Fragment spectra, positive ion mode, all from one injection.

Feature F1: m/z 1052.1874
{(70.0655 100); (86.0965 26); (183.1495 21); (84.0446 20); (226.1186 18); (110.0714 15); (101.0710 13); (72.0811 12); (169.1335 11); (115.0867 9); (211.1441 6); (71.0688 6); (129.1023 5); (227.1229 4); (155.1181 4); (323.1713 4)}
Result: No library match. No formula scored well. Low-mass fragments fit 169.1335 C9H17N2O+, 115.0867 C5H11N2O+, 110.0714 C5H8N3+, 101.0710 C4H9N2O+, 86.0965 C5H12N+, 84.0446 C4H6NO+, 72.0811 C4H10N+, 70.0655 C4H8N+. Eluted at 265 s.

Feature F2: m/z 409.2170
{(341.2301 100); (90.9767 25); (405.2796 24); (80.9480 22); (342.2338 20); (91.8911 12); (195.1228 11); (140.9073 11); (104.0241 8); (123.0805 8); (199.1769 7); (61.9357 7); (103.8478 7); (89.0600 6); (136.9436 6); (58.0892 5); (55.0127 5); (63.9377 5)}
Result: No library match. No formula scored well. Low-mass fragments fit 123.0805 C8H11O+, 89.0600 C4H9O2+. Eluted at 294 s.

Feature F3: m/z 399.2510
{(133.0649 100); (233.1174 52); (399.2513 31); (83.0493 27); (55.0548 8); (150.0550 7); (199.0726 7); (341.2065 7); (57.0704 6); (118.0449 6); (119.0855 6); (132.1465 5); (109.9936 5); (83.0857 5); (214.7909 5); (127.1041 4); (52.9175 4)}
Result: [M+H]+ of C18H39O7P; best candidate, uncertain: Tri(butoxyethyl)phosphate, CCCCOCCOP(=O)(OCCOCCCC)OCCOCCCC. The call may need more than this one scan. Eluted at 344 s.
Possible structures for C18H39O7P [M+H]+ (probability): Tri(butoxyethyl)phosphate, CCCCOCCOP(=O)(OCCOCCCC)OCCOCCCC, p=0.57; other, p=0.43
Peaks: m/z 55.0548 C4H7+; m/z 57.0704 C4H9+; m/z 83.0493 C5H7O+; m/z 83.0857 C6H11+; m/z 119.0855 C9H11+; m/z 133.0649 C9H9O+; m/z 199.0726 C6H16O5P+; m/z 399.2513 C18H40O7P+ (precursor)

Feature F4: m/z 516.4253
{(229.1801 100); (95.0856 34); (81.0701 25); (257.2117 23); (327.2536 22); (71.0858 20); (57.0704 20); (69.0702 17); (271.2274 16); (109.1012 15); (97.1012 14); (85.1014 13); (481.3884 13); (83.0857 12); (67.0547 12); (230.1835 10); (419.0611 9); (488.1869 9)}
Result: Best ion formula, uncertain: C29H58NO6+. Eluted at 427 s.
Peaks: m/z 57.0704 C4H9+; m/z 67.0547 C5H7+; m/z 69.0702 C5H9+; m/z 71.0858 C5H11+; m/z 81.0701 C6H9+; m/z 83.0857 C6H11+; m/z 85.1014 C6H13+; m/z 95.0856 C7H11+; m/z 97.1012 C7H13+; m/z 109.1012 C8H13+; m/z 229.1801 C13H25O3+; m/z 257.2117 C15H29O3+; m/z 271.2274 C16H31O3+; m/z 327.2536 C19H35O4+; m/z 481.3884 C29H53O5+ (H2O + NH3 lost)

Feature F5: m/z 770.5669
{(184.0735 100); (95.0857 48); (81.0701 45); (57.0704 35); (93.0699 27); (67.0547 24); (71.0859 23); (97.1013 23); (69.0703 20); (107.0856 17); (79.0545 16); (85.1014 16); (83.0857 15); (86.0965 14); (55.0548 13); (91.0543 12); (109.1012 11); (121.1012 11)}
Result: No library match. No formula scored well. Low-mass fragments fit 121.1012 C9H13+, 109.1012 C8H13+, 107.0856 C8H11+, 97.1013 C7H13+, 95.0857 C7H11+, 93.0699 C7H9+, 91.0543 C7H7+, 86.0965 C5H12N+, 85.1014 C6H13+, 83.0857 C6H11+, 81.0701 C6H9+, 79.0545 C6H7+, 71.0859 C5H11+, 69.0703 C5H9+, 67.0547 C5H7+, 57.0704 C4H9+, 55.0548 C4H7+. Eluted at 491 s.

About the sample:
Species: Homo sapiens
Acquired on: Q Exactive
Material: human milk
MassIVE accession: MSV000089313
